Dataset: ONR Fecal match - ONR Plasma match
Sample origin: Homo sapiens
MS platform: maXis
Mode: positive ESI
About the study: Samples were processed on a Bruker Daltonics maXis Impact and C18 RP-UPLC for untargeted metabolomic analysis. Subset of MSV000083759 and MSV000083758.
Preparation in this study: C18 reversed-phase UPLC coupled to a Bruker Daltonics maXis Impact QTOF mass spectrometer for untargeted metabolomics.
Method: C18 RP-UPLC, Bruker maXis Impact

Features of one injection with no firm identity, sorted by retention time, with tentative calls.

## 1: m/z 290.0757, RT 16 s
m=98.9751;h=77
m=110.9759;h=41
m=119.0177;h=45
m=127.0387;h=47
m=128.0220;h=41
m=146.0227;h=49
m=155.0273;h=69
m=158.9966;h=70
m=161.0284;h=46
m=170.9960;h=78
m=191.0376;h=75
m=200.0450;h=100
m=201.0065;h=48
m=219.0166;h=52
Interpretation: Neutral losses: C6H10O5 to 128.0220.

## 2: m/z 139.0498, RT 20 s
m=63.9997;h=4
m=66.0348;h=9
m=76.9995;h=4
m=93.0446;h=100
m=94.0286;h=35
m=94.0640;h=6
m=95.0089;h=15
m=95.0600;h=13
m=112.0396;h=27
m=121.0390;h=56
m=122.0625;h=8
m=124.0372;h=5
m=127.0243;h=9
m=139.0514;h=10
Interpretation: [M+H]+ of C6H6N2O2, probably Urocanic acid, O=C(O)C=Cc1cnc[nH]1. Class: Azoles.
Peak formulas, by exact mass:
  m/z 66.0348 C4H4N+
  m/z 93.0446 C5H5N2+
  m/z 94.0286 C5H4NO+
  m/z 95.0600 C5H7N2+
  m/z 112.0396 C5H6NO2+
  m/z 121.0390 C6H5N2O+
  m/z 139.0514 precursor
Ranked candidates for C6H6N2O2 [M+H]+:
  Urocanic acid, O=C(O)C=Cc1cnc[nH]1, p=0.83
  not listed, p=0.17

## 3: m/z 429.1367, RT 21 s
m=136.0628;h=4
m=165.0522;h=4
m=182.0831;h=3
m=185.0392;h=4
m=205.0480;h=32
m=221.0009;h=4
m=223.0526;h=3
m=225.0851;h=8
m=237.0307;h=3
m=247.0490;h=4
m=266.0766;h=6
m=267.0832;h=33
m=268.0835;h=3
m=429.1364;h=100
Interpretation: Ion formula probably C17H26NaO11+.
Peak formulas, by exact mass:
  m/z 165.0522 C7H10NaO3+
  m/z 267.0832 C11H16NaO6+
  m/z 429.1364 precursor

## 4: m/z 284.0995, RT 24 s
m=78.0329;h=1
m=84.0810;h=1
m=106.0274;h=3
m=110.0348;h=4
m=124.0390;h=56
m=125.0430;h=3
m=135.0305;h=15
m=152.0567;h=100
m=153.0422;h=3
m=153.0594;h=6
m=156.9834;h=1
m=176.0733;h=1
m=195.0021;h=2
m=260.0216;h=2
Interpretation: [M+H]+ of C10H13N5O5, probably Guanosine, Nc1nc2c(ncn2C2OC(CO)C(O)C2O)c(=O)[nH]1.
Peak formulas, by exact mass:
  m/z 124.0390 C6H6NO2+
  m/z 135.0305 C5H3N4O+
  m/z 152.0567 C5H6N5O+ protonated guanine
Ranked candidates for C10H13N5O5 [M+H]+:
  Guanosine, Nc1nc2c(ncn2C2OC(CO)C(O)C2O)c(=O)[nH]1, p=0.70
  not listed, p=0.30

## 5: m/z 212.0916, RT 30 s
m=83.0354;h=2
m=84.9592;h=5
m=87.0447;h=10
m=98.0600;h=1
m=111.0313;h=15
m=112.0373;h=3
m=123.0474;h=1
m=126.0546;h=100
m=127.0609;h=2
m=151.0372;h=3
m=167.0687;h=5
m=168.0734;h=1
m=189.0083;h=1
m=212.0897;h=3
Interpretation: C10H14NO4+; most likely C10H13NO4 as [M+H]+. No structure assigned.
Peak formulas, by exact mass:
  m/z 87.0447 C4H7O2+
  m/z 126.0546 C6H8NO2+
  m/z 167.0687 C9H11O3+
  m/z 212.0897 precursor

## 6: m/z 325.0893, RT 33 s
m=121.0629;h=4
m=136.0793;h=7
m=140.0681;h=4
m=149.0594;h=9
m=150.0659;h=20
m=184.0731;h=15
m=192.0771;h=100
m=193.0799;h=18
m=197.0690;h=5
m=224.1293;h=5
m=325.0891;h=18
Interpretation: Ion formula probably C13H18NaO8+.
Peak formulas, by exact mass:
  m/z 121.0629 C6H10NaO+
  m/z 149.0594 C9H9O2+
  m/z 325.0891 precursor

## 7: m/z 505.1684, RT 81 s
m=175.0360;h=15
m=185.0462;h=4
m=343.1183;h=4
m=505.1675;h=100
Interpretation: C23H30NaO11+; most likely C23H30O11 as [M+Na]+. No structure assigned.
Peak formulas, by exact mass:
  m/z 175.0360 C8H8NaO3+
  m/z 343.1183 C19H19O6+
  m/z 505.1675 precursor
Ranked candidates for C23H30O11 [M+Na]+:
  COc1cc(C(CO)C(O)c2ccc(OC3OC(CO)C(O)C(O)C3O)c(OC)c2)ccc1O, p=0.15
  not listed, p=0.85

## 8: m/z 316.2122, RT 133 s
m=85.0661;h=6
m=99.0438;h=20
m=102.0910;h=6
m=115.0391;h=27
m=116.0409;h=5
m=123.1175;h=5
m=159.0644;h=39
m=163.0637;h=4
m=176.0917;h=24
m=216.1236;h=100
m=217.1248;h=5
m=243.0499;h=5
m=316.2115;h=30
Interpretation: [M+H]+ of C16H29NO5; best candidate, uncertain: COC(=O)CCC(=O)OCCN1C(C)(C)CC(O)CC1(C)C.
Peak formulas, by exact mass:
  m/z 99.0438 C5H7O2+
  m/z 102.0910 C5H12NO+
  m/z 115.0391 C5H7O3+
  m/z 123.1175 C9H15+
  m/z 159.0644 C7H11O4+
  m/z 176.0917 C7H14NO4+
  m/z 216.1236 C10H18NO4+
  m/z 316.2115 precursor
Ranked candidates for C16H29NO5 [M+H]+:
  COC(=O)CCC(=O)OCCN1C(C)(C)CC(O)CC1(C)C, p=0.64
  C=C(CC(=O)OC)OOCCN1C(C)(C)CC(O)CC1(C)C, p=0.06
  COC(=O)CCC(=O)OCCN1C(C)(C)CCC(O)C1(C)C, p=0.03
  not listed, p=0.27

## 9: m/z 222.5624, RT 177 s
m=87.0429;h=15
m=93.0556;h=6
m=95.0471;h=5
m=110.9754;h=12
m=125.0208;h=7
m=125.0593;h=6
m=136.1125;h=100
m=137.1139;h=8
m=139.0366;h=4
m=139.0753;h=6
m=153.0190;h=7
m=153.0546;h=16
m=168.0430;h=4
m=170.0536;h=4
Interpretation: No confident match or formula.

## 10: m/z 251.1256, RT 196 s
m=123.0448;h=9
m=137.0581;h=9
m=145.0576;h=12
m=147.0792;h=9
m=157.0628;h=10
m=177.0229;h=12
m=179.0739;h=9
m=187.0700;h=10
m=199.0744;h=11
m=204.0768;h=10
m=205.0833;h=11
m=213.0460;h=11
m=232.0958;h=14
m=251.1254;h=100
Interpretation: Ion formula probably C12H20NaO4+. The call may need more than this one scan.

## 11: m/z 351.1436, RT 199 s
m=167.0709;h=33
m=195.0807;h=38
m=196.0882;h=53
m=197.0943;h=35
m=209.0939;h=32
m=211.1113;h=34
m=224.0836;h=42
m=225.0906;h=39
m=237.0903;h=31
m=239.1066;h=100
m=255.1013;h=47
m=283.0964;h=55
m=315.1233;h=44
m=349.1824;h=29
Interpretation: Formula candidates: C18H23O7+, score 0.70. The first would be C18H22O7 as [M+H]+. If C18H23O7+: peaks explained: 315.1233 C18H19O5+, 283.0964 C17H15O4+, 255.1013 C16H15O3+, 239.1066 C16H15O2+, 237.0903 C16H13O2+, 225.0906 C15H13O2+, 211.1113 C15H15O+, 197.0943 C14H13O+, 167.0709 C9H11O3+. Neutral losses: 2 H2O to 315.1233.

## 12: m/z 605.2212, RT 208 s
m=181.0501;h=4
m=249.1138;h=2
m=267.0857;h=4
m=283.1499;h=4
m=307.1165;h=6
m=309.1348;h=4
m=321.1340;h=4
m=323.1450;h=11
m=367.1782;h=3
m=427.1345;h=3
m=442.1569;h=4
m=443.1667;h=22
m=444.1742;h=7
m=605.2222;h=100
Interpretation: Ion formula probably C28H38NaO13+.
Peak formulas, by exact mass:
  m/z 181.0501 C9H9O4+
  m/z 249.1138 C14H17O4+
  m/z 309.1348 C16H21O6+
  m/z 321.1340 C17H21O6+
  m/z 427.1345 C21H24NaO8+
  m/z 443.1667 C22H28NaO8+
  m/z 605.2222 precursor
Ranked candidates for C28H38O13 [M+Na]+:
  5,5'-Dimethoxylariciresinol 4-O-glucoside, COc1cc(CC2COC(c3cc(OC)c(OC4OC(CO)C(O)C(O)C4O)c(OC)c3)C2CO)cc(OC)c1O, p=0.08
  Tortoside B (Manglieside E), COc1cc(C2OCC(Cc3cc(OC)c(OC4OC(CO)C(O)C(O)C4O)c(OC)c3)C2CO)cc(OC)c1O, p=0.06
  not listed, p=0.86

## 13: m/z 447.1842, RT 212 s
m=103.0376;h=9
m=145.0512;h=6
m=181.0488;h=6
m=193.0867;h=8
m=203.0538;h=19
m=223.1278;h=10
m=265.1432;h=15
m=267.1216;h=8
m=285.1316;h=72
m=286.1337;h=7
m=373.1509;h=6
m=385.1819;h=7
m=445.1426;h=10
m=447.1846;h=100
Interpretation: Neutral losses: C6H10O5 to 285.1316, C6H12O6 to 267.1216. Fragments with one fitting formula: 103.0376 C4H7O3+.

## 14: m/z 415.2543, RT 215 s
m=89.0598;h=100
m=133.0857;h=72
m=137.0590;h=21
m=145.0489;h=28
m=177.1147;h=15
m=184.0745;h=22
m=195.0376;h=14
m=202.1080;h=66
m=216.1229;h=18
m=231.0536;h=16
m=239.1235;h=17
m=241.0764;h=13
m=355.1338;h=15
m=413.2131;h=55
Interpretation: Ion formula C18H39O10+; adduct and structure open. This scan alone may not settle the call.

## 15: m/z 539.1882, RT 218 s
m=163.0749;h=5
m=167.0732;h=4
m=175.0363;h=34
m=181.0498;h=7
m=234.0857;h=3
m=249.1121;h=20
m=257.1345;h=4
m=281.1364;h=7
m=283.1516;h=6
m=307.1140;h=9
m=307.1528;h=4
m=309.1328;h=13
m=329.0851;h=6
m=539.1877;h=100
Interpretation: Formula candidates: C27H32NaO10+, score 0.21.

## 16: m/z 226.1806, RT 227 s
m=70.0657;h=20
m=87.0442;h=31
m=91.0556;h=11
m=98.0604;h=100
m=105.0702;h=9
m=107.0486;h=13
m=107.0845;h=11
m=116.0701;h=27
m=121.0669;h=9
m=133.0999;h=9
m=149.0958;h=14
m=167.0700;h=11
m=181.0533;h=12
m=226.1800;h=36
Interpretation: C13H24NO2+; most likely C13H23NO2 as [M+H]+. No structure assigned.
Peak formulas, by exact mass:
  m/z 70.0657 C4H8N+
  m/z 87.0442 C4H7O2+
  m/z 98.0604 C5H8NO+
  m/z 105.0702 C8H9+
  m/z 107.0486 C7H7O+
  m/z 107.0845 C8H11+
  m/z 116.0701 C5H10NO2+
  m/z 133.0999 C10H13+
  m/z 149.0958 C10H13O+
  m/z 226.1800 precursor
Ranked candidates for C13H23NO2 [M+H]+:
  CC(C)(C)C1=CCN(CCCC(=O)O)CC1 (in silico), p=0.11
  not listed, p=0.89

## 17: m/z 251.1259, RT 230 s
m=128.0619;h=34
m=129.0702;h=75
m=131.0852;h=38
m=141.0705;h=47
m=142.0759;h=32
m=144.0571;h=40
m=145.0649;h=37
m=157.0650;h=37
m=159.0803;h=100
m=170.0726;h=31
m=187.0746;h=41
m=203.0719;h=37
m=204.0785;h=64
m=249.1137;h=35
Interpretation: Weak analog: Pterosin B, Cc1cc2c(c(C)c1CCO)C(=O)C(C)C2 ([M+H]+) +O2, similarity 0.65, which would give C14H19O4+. Formula candidates: C14H19O4+, score 0.38. Fragments with one fitting formula: 131.0852 C10H11+.

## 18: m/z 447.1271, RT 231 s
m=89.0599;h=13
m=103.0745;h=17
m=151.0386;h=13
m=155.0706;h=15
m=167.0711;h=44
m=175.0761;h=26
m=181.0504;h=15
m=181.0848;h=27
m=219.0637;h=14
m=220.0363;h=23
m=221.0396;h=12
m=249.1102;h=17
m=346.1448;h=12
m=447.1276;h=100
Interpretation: Formula candidates: C22H23O10+, score 0.57. The first would be C22H22O10 as [M+H]+. If C22H23O10+: fragments: 249.1102 C14H17O4+, 219.0637 C12H11O4+, 181.0848 C10H13O3+, 181.0504 C9H9O4+, 175.0761 C11H11O2+, 167.0711 C9H11O3+, 155.0706 C8H11O3+, 151.0386 C8H7O3+, 103.0745 C5H11O2+, 89.0599 C4H9O2+.

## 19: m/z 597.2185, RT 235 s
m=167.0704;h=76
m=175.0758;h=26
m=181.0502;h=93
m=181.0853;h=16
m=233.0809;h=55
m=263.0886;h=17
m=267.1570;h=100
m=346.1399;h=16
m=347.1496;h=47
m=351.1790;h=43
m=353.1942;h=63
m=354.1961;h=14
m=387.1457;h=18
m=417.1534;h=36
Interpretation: C28H37O14+; most likely C28H36O14 as [M+H]+. No structure assigned.
Peak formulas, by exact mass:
  m/z 167.0704 C9H11O3+
  m/z 175.0758 C11H11O2+
  m/z 181.0502 C9H9O4+
  m/z 181.0853 C10H13O3+
  m/z 233.0809 C13H13O4+
  m/z 267.1570 C15H23O4+
  m/z 347.1496 C19H23O6+
  m/z 351.1790 C19H27O6+
  m/z 353.1942 C19H29O6+
  m/z 387.1457 C21H23O7+
  m/z 417.1534 C22H25O8+
Ranked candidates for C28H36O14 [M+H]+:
  COc1cc(C(=O)C2COC(c3cc(OC)c(O)c(OC)c3)C2COC2OC(CO)C(O)C(O)C2O)cc(OC)c1O, p=0.10
  COc1cc(C(=O)C2COC(c3cc(OC)c(OC4OC(CO)C(O)C(O)C4O)c(OC)c3)C2CO)cc(OC)c1O, p=0.04
  not listed, p=0.86

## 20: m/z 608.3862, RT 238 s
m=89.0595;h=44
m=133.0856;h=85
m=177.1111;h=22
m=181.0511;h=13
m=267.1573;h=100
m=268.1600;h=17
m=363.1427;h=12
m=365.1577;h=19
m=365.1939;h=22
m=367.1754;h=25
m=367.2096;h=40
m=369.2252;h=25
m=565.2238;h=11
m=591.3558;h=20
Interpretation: [M+NH4]+ of C26H54O14; best candidate, uncertain: HO-PEG13-OH, OCCOCCOCCOCCOCCOCCOCCOCCOCCOCCOCCOCCOCCO. Class: Organooxygen compounds.
Peak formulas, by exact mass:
  m/z 89.0595 C4H9O2+
  m/z 133.0856 C6H13O3+
  m/z 177.1111 C8H17O4+
  m/z 267.1573 C15H23O4+
  m/z 591.3558 C26H55O14+
Ranked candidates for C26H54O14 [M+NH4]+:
  HO-PEG13-OH, OCCOCCOCCOCCOCCOCCOCCOCCOCCOCCOCCOCCOCCO, p=0.58
  not listed, p=0.42

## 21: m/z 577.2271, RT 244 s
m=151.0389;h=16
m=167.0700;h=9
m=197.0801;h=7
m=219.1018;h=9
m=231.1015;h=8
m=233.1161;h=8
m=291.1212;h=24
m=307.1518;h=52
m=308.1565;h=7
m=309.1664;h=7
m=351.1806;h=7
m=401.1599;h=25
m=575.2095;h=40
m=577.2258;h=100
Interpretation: Ion formula probably C27H38NaO12+. The call may need more than this one scan.
Peak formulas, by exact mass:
  m/z 151.0389 C8H7O3+
  m/z 167.0700 C9H11O3+
  m/z 197.0801 C10H13O4+
  m/z 219.1018 C13H15O3+
  m/z 231.1015 C14H15O3+
  m/z 309.1664 C15H26NaO5+
  m/z 351.1806 C19H27O6+
  m/z 577.2258 precursor
Ranked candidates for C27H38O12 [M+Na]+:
  Ssioriside, COc1cc(CC(CO)C(COC2OCC(O)C(O)C2O)Cc2cc(OC)c(O)c(OC)c2)cc(OC)c1O, p=0.21
  not listed, p=0.79

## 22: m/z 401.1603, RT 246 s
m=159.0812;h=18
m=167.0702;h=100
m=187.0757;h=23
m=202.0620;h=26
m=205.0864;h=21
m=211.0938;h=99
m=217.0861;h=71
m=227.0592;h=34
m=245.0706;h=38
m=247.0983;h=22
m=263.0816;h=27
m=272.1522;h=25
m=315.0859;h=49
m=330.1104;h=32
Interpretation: [M+H-H2O]+ of C22H26O8; a weak lead is syringaresinol, COc1cc(C2OCC3C(c4cc(OC)c(O)c(OC)c4)OCC23)cc(OC)c1O or something close to it. This ion alone may not settle the call.
Peak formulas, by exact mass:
  m/z 159.0812 C11H11O+
  m/z 167.0702 C9H11O3+
  m/z 187.0757 C12H11O2+
  m/z 205.0864 C12H13O3+
  m/z 217.0861 C13H13O3+
  m/z 247.0983 C14H15O4+
  m/z 315.0859 C17H15O6+

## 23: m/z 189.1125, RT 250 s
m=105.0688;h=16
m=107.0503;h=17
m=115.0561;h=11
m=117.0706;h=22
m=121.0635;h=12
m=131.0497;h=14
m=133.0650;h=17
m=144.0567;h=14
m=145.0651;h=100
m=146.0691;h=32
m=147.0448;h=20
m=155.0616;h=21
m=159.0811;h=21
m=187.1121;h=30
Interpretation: No confident match or formula.

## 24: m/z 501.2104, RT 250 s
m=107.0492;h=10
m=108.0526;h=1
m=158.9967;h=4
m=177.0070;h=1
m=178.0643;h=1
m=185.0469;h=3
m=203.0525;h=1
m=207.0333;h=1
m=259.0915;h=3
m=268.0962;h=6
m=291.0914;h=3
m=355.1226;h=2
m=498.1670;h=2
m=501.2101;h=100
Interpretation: [M+Na]+ of C25H34O9; a weak lead is OCC1OC(OC(CCc2ccc(O)cc2)CC(O)CCc2ccc(O)cc2)C(O)C(O)C1O or something close to it.

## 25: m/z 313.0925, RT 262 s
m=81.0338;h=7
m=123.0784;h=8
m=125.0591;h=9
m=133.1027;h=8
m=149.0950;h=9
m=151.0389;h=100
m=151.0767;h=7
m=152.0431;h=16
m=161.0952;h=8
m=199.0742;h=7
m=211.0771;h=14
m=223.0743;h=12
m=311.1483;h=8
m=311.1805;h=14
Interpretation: Neutral losses: C6H10O5 to 151.0389.

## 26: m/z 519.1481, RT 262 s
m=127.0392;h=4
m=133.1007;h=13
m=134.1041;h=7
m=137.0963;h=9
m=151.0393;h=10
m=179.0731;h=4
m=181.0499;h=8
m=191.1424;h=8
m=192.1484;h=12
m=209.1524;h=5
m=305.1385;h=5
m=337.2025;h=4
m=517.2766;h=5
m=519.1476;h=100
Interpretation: Fragments with one fitting formula: 133.1007 C10H13+.

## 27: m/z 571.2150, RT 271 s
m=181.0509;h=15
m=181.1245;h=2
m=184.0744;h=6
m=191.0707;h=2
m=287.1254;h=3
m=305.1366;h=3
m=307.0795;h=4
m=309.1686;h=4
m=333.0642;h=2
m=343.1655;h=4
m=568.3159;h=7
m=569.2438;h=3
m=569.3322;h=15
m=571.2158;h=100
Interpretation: Unknown.

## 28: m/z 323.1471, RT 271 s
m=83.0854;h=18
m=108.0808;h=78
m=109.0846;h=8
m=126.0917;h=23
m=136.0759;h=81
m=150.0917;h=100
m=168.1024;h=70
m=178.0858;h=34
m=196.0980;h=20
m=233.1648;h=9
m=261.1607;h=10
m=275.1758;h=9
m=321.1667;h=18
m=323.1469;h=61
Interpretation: Fragments with one fitting formula: 108.0808 C7H10N+, 83.0854 C6H11+.

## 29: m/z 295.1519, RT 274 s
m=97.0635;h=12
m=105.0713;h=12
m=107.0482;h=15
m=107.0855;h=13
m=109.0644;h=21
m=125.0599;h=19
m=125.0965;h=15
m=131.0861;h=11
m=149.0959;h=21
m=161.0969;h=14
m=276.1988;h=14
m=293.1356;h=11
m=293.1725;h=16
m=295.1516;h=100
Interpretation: Ion formula probably C16H23O5+.
Peak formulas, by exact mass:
  m/z 97.0635 C6H9O+
  m/z 107.0482 C7H7O+
  m/z 107.0855 C8H11+
  m/z 109.0644 C7H9O+
  m/z 125.0599 C7H9O2+
  m/z 125.0965 C8H13O+
  m/z 131.0861 C10H11+
  m/z 149.0959 C10H13O+
  m/z 161.0969 C11H13O+
  m/z 295.1516 precursor
